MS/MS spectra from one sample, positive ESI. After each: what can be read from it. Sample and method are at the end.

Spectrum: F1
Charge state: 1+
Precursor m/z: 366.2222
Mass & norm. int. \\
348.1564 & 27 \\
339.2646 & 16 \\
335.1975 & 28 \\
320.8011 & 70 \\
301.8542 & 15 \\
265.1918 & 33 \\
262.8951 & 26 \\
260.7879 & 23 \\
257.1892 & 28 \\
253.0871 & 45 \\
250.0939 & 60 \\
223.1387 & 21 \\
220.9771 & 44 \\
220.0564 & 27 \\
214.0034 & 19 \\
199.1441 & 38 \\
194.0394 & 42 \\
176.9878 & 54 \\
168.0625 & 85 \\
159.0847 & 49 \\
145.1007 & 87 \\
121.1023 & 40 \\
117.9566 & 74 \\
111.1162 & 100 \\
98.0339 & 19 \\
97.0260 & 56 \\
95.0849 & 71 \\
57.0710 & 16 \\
Fragments with one fitting formula: 145.1007 C11H13+, 111.1162 C8H15+, 98.0339 C3H4N3O+, 95.0849 C7H11+, 57.0710 C4H9+. RT = 738 s

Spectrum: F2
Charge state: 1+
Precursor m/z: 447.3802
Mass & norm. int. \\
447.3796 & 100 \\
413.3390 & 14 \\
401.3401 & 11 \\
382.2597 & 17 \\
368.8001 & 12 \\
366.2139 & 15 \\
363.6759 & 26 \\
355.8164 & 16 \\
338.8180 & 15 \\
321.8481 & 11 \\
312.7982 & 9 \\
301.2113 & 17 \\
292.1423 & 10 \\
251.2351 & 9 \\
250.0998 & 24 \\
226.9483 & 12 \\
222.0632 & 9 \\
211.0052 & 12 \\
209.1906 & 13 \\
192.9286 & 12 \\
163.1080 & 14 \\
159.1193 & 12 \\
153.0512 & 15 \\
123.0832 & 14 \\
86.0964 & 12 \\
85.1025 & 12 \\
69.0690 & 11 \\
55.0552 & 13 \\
Fragments with one fitting formula: 86.0964 C5H12N+, 69.0690 C5H9+, 55.0552 C4H7+. RT = 739 s

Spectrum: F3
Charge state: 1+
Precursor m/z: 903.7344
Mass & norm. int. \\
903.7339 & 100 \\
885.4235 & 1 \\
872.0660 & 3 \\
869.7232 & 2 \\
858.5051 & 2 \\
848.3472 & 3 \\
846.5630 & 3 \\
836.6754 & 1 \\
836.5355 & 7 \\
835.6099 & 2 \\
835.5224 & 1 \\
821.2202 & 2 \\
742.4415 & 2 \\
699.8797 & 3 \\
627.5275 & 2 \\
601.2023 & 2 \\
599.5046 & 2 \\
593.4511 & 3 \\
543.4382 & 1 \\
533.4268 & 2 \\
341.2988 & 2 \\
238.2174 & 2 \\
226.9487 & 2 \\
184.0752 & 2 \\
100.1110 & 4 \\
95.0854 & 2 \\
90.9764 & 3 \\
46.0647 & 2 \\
Fragments with one fitting formula: 100.1110 C6H14N+, 95.0854 C7H11+, 46.0647 C2H8N+. RT = 739 s

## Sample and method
Source: Homo sapiens
Instrument: 6545 Q-TOF LC/MS
Dose: 5 uL injection
Method: reversed-phase LC
Title: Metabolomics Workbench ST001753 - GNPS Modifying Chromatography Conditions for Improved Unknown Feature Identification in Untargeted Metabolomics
Tags: GNPS
MassIVE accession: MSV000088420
